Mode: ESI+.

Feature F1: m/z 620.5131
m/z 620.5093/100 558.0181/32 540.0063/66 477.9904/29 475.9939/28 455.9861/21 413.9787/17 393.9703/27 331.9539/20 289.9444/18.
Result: Reads as inorganic or metal-containing ion. Confidence 0.80. RT 6.0 min.

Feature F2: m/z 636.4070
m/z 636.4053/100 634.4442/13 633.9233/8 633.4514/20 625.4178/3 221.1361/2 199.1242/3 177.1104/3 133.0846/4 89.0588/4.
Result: Small ions: 89.0588 C4H9O2+. Possible markers: 89.0588 (polyethylene glycol unit). No formula scored well. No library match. RT 6.8 min.

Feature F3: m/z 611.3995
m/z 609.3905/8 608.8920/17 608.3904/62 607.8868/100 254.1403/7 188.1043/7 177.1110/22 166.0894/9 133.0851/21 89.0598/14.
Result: Small ions: 133.0851 C6H13O3+, 89.0598 C4H9O2+. Possible markers: 133.0851 (polyethylene glycol unit). No formula scored well. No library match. RT 6.3 min.
